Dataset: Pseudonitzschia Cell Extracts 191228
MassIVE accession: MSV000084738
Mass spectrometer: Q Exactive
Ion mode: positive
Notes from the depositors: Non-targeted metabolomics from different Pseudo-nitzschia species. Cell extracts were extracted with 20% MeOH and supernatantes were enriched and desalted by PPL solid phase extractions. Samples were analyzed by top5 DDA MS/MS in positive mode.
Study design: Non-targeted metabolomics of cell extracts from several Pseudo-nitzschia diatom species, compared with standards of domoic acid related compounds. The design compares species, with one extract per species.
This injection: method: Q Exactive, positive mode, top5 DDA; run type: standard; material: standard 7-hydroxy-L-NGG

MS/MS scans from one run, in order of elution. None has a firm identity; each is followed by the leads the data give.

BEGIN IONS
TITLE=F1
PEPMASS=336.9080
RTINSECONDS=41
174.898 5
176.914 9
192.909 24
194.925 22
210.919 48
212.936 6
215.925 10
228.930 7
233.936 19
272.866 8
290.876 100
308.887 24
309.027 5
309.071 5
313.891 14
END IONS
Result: Reads as inorganic or metal-containing ion.

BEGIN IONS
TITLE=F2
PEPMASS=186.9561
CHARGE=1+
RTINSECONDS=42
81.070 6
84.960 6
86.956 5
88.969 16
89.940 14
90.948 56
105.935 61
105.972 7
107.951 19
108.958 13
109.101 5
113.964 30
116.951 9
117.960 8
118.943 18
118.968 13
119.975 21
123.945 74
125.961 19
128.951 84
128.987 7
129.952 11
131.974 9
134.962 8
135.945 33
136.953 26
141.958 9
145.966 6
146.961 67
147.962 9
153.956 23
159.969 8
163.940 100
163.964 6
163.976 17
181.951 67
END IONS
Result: Reads as inorganic or metal-containing ion.

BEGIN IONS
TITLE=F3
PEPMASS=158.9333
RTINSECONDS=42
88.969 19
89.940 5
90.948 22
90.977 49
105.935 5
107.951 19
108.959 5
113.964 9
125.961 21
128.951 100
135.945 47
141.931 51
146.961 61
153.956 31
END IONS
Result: Reads as inorganic or metal-containing ion.

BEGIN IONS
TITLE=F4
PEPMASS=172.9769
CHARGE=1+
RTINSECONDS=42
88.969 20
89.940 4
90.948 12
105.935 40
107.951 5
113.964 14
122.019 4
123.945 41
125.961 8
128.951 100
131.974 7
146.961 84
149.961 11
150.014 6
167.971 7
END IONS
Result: Reads as inorganic or metal-containing ion.

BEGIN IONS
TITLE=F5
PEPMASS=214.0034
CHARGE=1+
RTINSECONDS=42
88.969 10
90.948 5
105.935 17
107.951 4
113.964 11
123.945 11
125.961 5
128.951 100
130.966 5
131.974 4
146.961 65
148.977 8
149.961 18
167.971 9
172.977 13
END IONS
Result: Reads as inorganic or metal-containing ion.

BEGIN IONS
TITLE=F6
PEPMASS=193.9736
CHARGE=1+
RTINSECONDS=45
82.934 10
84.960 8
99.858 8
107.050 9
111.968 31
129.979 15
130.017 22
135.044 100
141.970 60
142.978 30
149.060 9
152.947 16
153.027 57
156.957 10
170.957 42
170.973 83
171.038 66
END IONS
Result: Reads as inorganic or metal-containing ion.

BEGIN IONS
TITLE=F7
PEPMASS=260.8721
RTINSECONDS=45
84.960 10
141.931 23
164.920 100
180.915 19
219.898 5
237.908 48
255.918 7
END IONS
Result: Reads as inorganic or metal-containing ion.

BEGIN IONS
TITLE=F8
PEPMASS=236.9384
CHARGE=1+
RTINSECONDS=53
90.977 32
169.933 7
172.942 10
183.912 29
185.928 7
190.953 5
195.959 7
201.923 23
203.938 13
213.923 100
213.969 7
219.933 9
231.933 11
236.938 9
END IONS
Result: Reads as inorganic or metal-containing ion.
